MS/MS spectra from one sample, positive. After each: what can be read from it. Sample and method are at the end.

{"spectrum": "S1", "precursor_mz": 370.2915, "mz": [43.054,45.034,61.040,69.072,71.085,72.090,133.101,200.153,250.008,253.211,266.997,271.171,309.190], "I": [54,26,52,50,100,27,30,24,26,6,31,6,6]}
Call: By mass alone: 133.101 C10H13+, 71.085 C5H11+, 45.034 C2H5O+, 43.054 C3H7+. Eluted at 22.6 min. Collision energy 20.

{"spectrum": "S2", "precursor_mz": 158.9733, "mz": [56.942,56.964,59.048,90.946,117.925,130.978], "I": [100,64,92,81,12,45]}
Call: Reads as inorganic or metal-containing ion. Estimated probability 0.65. Eluted at 22.6 min. Collision energy 20.

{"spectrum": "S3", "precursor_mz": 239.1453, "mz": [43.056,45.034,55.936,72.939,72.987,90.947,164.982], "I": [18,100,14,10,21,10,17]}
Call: Tentative formulas, best first: C14H23OS+, score 0.11. By mass alone: 45.034 C2H5O+. The spectrum may be mixed. Eluted at 22.6 min. Collision energy 20.

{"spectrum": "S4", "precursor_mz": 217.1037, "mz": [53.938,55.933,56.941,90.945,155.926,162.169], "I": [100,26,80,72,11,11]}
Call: Reads as inorganic or metal-containing ion. A better scan would help confirm this. Estimated probability 0.78. Eluted at 22.6 min. Collision energy 20.

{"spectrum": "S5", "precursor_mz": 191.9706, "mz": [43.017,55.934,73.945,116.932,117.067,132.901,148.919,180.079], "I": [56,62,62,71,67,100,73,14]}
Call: Reads as inorganic or metal-containing ion. Estimated probability 0.65. Eluted at 22.6 min. Collision energy 20.

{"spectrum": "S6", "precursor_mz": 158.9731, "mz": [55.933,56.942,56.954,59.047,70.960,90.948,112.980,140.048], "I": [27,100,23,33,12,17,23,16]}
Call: Reads as inorganic or metal-containing ion. Estimated probability 0.80. Eluted at 22.6 min. Collision energy 20.

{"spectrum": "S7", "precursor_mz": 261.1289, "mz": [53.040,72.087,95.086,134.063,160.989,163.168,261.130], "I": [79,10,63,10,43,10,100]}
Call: Best ion formula, uncertain: C10H22NaO6+. Another ion of the same compound would help confirm this. Eluted at 22.6 min. Collision energy 20.

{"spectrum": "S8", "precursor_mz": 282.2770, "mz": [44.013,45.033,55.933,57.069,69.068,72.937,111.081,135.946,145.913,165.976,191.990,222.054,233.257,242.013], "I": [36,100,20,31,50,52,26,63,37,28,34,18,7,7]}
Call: Best ion formula, uncertain: C18H36NO+. A better scan would help confirm this. Much of the strong signal is not assigned to this ion. Eluted at 22.6 min. Collision energy 20.

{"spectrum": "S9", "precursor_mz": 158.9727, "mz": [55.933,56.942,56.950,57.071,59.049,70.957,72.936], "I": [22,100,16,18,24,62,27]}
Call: Reads as inorganic or metal-containing ion. A better scan would help confirm this. Estimated probability 0.78. Eluted at 22.6 min. Collision energy 20.

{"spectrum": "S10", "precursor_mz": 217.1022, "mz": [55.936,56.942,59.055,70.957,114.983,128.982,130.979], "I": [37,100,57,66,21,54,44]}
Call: Reads as inorganic or metal-containing ion. Estimated probability 0.80. Eluted at 22.6 min. Collision energy 20.

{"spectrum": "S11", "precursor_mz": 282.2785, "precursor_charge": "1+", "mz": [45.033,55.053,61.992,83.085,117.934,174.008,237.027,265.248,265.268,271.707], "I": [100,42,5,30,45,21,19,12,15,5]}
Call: Best ion formula, uncertain: C18H36NO+. A better scan would help confirm this. Estimated probability 0.71. Eluted at 22.6 min. Collision energy 20.
Fragment ions: 83.085 C6H11+; 55.053 C4H7+; 45.033 C2H5O+

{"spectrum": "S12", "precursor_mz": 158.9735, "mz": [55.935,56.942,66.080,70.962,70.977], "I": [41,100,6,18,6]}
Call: Reads as inorganic or metal-containing ion. Estimated probability 0.65. Eluted at 22.6 min. Collision energy 20.

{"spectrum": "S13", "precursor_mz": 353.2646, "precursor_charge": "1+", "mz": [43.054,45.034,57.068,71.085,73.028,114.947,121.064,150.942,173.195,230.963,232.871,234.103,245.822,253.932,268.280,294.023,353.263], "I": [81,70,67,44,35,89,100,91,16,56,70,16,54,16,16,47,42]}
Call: By mass alone: 73.028 C3H5O2+, 71.085 C5H11+, 45.034 C2H5O+, 43.054 C3H7+. Eluted at 22.6 min. Collision energy 20.

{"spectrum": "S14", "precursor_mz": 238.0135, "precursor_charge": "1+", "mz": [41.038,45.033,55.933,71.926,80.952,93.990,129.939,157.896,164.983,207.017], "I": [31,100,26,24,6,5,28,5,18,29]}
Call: By mass alone: 45.033 C2H5O+. Eluted at 22.6 min. Collision energy 20.

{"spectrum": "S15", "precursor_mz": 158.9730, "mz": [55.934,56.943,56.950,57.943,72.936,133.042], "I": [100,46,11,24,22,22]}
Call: Reads as inorganic or metal-containing ion. A better scan would help confirm this. Estimated probability 0.78. Eluted at 22.6 min. Collision energy 20.

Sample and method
Sample origin: Homo sapiens
Instrument: Bruker TIMS tof MS
Preparation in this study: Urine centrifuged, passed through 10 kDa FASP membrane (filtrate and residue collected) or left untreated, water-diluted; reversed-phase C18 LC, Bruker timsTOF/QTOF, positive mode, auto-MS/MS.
This injection: material: urine; extract: FASP residue (concentrate); chromatography: Reversed phase; Bruker Intensity Solo 1.8 C18-2 (2.1 × 100 mm 1.8 μm 90 Å)
Title: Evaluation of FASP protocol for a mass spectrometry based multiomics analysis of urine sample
